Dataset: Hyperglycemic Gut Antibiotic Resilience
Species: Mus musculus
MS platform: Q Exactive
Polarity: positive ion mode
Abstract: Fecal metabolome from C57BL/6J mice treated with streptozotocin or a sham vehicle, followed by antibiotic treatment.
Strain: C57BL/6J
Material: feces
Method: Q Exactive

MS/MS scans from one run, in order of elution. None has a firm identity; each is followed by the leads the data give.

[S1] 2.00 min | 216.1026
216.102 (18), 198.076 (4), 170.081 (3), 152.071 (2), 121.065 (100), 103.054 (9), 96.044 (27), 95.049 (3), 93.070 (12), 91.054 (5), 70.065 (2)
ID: Ion C13H14NO2+, likely [M+H]+ of C13H13NO2; structure open. Likely class: Pyridines and derivatives. (p = 0.79).
Structure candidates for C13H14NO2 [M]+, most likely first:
- Oc1ccc(CC[n+]2cccc(O)c2)cc1 (in silico) 0.19
- none of these 0.81
Peak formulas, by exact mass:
- 91.054 C7H7+ loss of C6H7NO2
- 93.070 C7H9+ loss of C6H5NO2
- 96.044 C5H6NO+ loss of C8H8O
- 103.054 C8H7+ loss of C5H7NO2
- 121.065 C8H9O+ loss of C5H5NO
- 216.102 C13H14NO2+ precursor

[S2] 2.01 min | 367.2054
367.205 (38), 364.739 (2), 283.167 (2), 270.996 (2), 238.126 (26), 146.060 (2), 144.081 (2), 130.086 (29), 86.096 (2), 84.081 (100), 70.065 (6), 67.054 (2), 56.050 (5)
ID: Best ion formula, uncertain: C19H31N2O3S+. (p = 0.62).
Peak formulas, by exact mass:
- 56.050 C3H6N+
- 70.065 C4H8N+
- 84.081 C5H10N+
- 130.086 C6H12NO2+
- 238.126 C13H20NOS+ loss of C6H11NO2
- 367.205 C19H31N2O3S+ precursor

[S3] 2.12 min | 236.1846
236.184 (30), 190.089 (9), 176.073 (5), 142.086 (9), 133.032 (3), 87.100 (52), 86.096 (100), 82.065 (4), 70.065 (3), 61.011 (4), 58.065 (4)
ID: Low-mass fragments fit 86.096 C5H12N+. Commonly read as 86.096 (leucine or isoleucine immonium), though other structures fit. No confident formula. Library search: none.

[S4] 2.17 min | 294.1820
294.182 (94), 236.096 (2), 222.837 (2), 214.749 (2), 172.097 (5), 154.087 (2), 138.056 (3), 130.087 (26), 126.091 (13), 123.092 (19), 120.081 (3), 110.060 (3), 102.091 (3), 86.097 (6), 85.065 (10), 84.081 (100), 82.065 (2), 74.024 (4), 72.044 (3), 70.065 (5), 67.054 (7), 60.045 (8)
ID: Best ion formula, uncertain: C15H24N3O3+. Likely class: Carboxylic acids and derivatives. (p = 0.71).
Structure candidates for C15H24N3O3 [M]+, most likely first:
- CC(=O)NC(CCCC[n+]1ccc(N(C)C)cc1)C(=O)O (in silico) 0.14
- none of these 0.86
Peak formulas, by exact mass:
- 60.045 C2H6NO+
- 67.054 C5H7+
- 70.065 C4H8N+
- 84.081 C5H10N+
- 85.065 C5H9O+
- 86.097 C5H12N+
- 123.092 C7H11N2+ loss of C8H13NO3
- 126.091 C7H12NO+ loss of C8H12N2O2
- 130.087 C6H12NO2+ loss of C9H12N2O
- 172.097 C8H14NO3+ loss of C7H10N2
- 294.182 C15H24N3O3+ precursor

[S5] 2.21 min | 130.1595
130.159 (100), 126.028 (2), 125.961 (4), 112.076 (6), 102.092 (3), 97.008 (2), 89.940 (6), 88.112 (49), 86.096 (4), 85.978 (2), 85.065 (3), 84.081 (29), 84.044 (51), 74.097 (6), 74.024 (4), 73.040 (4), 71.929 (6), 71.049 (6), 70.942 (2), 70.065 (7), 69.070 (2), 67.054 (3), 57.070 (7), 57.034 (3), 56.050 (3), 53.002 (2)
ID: Best ion formula, uncertain: C8H20N+.

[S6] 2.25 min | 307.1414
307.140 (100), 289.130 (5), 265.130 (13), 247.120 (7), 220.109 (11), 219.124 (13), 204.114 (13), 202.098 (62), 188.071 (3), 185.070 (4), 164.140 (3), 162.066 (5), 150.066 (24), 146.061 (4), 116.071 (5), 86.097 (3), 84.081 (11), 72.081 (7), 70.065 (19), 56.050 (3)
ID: Mass differences fit C2H2O to 265.130, C2H4O2 to 247.120. Tentative formulas, best first: C14H19N4O4+, score 0.74. Top candidate: [M+H]+ of C14H18N4O4. If C14H19N4O4+: main product ions: 289.130 C14H17N4O3+, 265.130 C12H17N4O3+, 247.120 C12H15N4O2+, 220.109 C11H14N3O2+, 219.124 C11H15N4O+, 204.114 C11H14N3O+, 202.098 C11H12N3O+, 188.071 C11H10NO2+, 162.066 C8H8N3O+, 150.066 C7H8N3O+, 146.061 C9H8NO+, 116.071 C5H10NO2+, 86.097 C5H12N+, 84.081 C5H10N+, 72.081 C4H10N+, 70.065 C4H8N+, 56.050 C3H6N+. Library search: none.

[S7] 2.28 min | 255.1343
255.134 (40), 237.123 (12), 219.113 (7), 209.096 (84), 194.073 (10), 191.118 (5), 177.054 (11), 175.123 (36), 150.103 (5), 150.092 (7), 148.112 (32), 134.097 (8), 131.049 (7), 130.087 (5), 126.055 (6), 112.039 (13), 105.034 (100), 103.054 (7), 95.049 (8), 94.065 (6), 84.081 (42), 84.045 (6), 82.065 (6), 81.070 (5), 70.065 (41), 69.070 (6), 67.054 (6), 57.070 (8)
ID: Ion C12H19N2O4+, likely [M+H]+ of C12H18N2O4; structure open. (p = 0.75).
Peak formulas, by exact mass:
- 57.070 C4H9+ loss of C8H10N2O4
- 67.054 C5H7+ loss of C7H12N2O4
- 69.070 C5H9+ loss of C7H10N2O4
- 70.065 C4H8N+ loss of C8H11NO4
- 81.070 C6H9+ loss of C6H10N2O4
- 82.065 C5H8N+ loss of C7H11NO4
- 84.045 C4H6NO+ loss of C8H13NO3
- 84.081 C5H10N+ loss of C7H9NO4
- 94.065 C6H8N+ loss of C6H11NO4
- 95.049 C6H7O+ loss of C6H12N2O3
- 103.054 C8H7+ loss of C4H12N2O4
- 105.034 C7H5O+ loss of C5H14N2O3
- 112.039 C5H6NO2+ loss of C7H13NO2
- 126.055 C6H8NO2+ loss of C6H11NO2
- 130.087 C6H12NO2+ loss of C6H7NO2
- 131.049 C9H7O+ loss of C3H12N2O3
- 134.097 C9H12N+ loss of C3H7NO4
- 148.112 C10H14N+ loss of C2H5NO4
- 150.092 C9H12NO+ loss of C3H7NO3
- 175.123 C11H15N2+ loss of CH4O4
- 177.054 C10H9O3+ loss of C2H10N2O
- 191.118 C11H15N2O+ loss of CH2O2 + H2O
- 219.113 C12H15N2O2+ loss of 2 H2O
- 237.123 C12H17N2O3+ loss of H2O
- 255.134 C12H19N2O4+ precursor

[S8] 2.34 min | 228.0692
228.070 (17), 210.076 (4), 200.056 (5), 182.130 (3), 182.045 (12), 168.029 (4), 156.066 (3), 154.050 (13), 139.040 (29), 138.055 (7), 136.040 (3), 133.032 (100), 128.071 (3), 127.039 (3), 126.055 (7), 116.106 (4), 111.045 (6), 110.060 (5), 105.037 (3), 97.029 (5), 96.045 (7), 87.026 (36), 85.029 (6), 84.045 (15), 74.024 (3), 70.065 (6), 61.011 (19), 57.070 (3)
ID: Best ion formula, uncertain: C10H14NO3S+. (p = 0.83).
Structure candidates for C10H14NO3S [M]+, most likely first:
- CSCCC(C(=O)O)[n+]1cccc(O)c1 (in silico) 0.21
- none of these 0.79
Peak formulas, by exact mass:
- 61.011 C2H5S+ loss of C8H9NO3
- 70.065 C4H8N+ loss of C6H6O3S
- 84.045 C4H6NO+ loss of C6H8O2S
- 85.029 C4H5O2+ loss of C6H9NOS
- 87.026 C4H7S+ loss of C6H7NO3
- 96.045 C5H6NO+ loss of C5H8O2S
- 97.029 C5H5O2+ loss of C5H9NOS
- 110.060 C6H8NO+ loss of C4H6O2S
- 111.045 C6H7O2+ loss of C4H7NOS
- 126.055 C6H8NO2+ loss of C4H6OS
- 133.032 C5H9O2S+ loss of C5H5NO
- 138.055 C7H8NO2+ loss of C3H6OS
- 139.040 C7H7O3+ loss of C3H7NS
- 154.050 C7H8NO3+ loss of C3H6S
- 228.070 C10H14NO3S+ precursor

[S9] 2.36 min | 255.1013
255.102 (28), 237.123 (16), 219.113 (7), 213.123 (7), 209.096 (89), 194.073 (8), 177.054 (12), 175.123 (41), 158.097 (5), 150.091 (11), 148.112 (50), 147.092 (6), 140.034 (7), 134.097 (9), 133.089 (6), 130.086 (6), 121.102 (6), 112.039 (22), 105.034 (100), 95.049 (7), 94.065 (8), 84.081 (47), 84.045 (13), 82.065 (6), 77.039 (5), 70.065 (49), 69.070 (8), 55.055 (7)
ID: Mass differences fit CH2O2 to 209.096, C6H6 to 177.054. Low-mass fragments fit 150.091 C9H12NO+, 148.112 C10H14N+, 147.092 C9H11N2+, 134.097 C9H12N+, 130.086 C6H12NO2+, 121.102 C9H13+, 94.065 C6H8N+, 84.081 C5H10N+, 84.045 C4H6NO+, 82.065 C5H8N+, 77.039 C6H5+, 70.065 C4H8N+, 69.070 C5H9+, 55.055 C4H7+. Commonly read as 84.081 (lysine or pipecolate immonium), 70.065 (proline immonium), though other structures fit. No confident formula. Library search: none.

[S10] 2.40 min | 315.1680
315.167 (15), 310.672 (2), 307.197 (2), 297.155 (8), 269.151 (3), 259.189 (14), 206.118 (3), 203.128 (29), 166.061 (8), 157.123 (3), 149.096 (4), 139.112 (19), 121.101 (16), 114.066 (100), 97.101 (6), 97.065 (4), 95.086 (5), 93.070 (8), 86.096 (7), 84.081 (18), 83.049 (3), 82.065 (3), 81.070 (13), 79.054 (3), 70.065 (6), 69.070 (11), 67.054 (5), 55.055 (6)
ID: Low-mass fragments fit 139.112 C9H15O+, 121.101 C9H13+, 114.066 C4H8N3O+, 97.101 C7H13+, 93.070 C7H9+, 86.096 C5H12N+, 84.081 C5H10N+, 81.070 C6H9+, 70.065 C4H8N+, 69.070 C5H9+, 55.055 C4H7+. Commonly read as 84.081 (lysine or pipecolate immonium), though other structures fit. Tentative formulas, best first: C13H23N4O5+, score 0.40. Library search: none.

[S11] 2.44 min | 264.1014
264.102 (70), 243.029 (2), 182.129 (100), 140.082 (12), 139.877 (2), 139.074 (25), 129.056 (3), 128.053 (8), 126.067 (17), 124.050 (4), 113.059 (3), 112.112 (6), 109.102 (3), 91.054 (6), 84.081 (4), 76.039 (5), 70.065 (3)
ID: Tentative formulas, best first: C9H18N3O4S+, score 0.72. Top candidate: [M+H]+ of C9H17N3O4S. If C9H18N3O4S+: fragment formulas: 182.129 C9H16N3O+, 140.082 C6H10N3O+, 128.053 C6H10NS+, 126.067 C5H8N3O+, 112.112 C7H14N+, 91.054 C7H7+, 84.081 C5H10N+, 76.039 C2H6NO2+. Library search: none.

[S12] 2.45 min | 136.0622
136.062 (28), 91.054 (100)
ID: The ion is C5H6N5+. Much of the strong signal is not assigned to this ion.

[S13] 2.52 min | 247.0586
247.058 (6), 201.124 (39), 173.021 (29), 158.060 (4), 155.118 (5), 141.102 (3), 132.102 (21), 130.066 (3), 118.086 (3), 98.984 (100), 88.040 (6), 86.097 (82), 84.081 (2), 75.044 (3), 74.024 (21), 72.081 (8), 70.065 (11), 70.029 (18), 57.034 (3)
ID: Low-mass fragments fit 88.040 C3H6NO2+, 86.097 C5H12N+, 74.024 C2H4NO2+, 72.081 C4H10N+, 70.065 C4H8N+, 70.029 C3H4NO+. Commonly read as 86.097 (leucine or isoleucine immonium), though other structures fit. No confident formula. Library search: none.

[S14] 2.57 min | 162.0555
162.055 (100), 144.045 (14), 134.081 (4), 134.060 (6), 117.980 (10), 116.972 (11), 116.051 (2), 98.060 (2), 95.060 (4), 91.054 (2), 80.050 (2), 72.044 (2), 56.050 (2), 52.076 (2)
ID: Ion C9H8NO2+, likely [M+H]+ of C9H7NO2; structure open.

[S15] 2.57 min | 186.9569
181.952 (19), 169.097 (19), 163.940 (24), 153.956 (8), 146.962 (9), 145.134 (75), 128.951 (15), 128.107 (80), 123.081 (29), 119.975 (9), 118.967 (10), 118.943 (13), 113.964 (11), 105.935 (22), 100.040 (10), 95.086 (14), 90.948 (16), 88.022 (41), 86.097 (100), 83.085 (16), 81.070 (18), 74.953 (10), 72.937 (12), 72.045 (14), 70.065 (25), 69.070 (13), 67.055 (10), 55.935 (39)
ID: Reads as inorganic or metal-containing ion. This scan alone may not settle the call. (p = 0.78)
